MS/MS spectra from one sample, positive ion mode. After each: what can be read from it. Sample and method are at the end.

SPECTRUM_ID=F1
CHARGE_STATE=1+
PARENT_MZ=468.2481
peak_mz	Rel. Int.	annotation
56.0498	0.270	C3H6N+
70.0652	1.000	C4H8N+
72.0808	0.338	C4H10N+
84.0444	0.153	C4H6NO+
84.0808	0.391	C5H10N+
86.0964	0.950	C5H12N+
104.0529	0.464
129.1022	0.218	C6H13N2O+
177.0547	0.186	C10H9O3+
468.2483	0.169	C26H34N3O5+ precursor
END
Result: Tentatively COc1cc(C=CC(=O)N(CCCCN)CCCNC(=O)C=Cc2ccc(O)cc2)ccc1O or a related isomer (C26H33N3O5, [M+H]+). A better scan would help confirm this. Confidence 0.52. Retention time: 140 s.
Candidates for C26H33N3O5 [M+H]+, with the chance of each: COc1cc(C=CC(=O)N(CCCCN)CCCNC(=O)C=Cc2ccc(O)cc2)ccc1O (7%) | COc1cc(C=CC(=O)NCCCCNCCCNC(=O)C=Cc2ccc(O)cc2)ccc1O (6%) | COc1cc(C=CC(=O)NCCCN(CCCCN)C(=O)C=Cc2ccc(O)cc2)ccc1O (5%) | COc1cc(C=CC(=O)NCCCNCCCCNC(=O)C=Cc2ccc(O)cc2)ccc1O (5%) | not listed (77%)

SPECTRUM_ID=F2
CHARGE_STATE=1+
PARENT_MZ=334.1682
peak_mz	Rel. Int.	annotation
70.0652	0.255	C4H8N+
84.0444	0.328	C4H6NO+
86.0059	0.322	C3H4NS+
121.0283	0.186	C7H5O2+
132.0114	0.824	C4H6NO2S+
146.0600	0.523	C9H8NO+ (C6H20O4S lost)
188.0706	1.000
205.0971	0.267
274.0923	0.254
316.1582	0.173	C15H26NO4S+ (H2O lost)
END
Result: Likely formula C15H27NO5S ([M+H]+, ion C15H28NO5S+). A better scan would help confirm this. Confidence 0.88. Retention time: 141 s.
Candidates for C15H27NO5S [M+H]+, with the chance of each: COC(=O)CCCCCCCC(CC=O)SCC(N)C(=O)O (in silico) (10%) | not listed (90%)

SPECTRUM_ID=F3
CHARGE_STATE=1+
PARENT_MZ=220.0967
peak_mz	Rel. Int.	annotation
55.0545	0.375	C4H7+ (C8H7NO3 lost)
61.0109	0.322
83.0854	0.224	C6H11+ (C6H3NO3 lost)
90.0550	0.281	C3H8NO2+ (C9H6O lost)
97.1012	0.678
105.0700	0.865	C8H9+ (C4H5NO3 lost)
125.0961	0.659
174.0913	0.727	C11H12NO+ (CH2O2 lost)
203.1101	1.000
220.0967	0.807	C12H14NO3+ precursor
END
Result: Ion formula C12H14NO3+; adduct and structure open. Confidence 0.95. Retention time: 143 s.

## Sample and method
Source: Mus musculus
Instrument: Q Exactive
Study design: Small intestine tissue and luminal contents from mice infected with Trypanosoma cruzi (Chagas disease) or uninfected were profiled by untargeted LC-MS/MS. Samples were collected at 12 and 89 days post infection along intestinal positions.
Health: Chagas disease
Treatment: Trypanosoma cruzi infection
Material: small intestine tissue
Setting: ileum
Time: 12 days post infection
Distance from anus: 15 cm
Method: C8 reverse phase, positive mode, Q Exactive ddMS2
Dataset: Mice GIMap Small-Intestine Positive
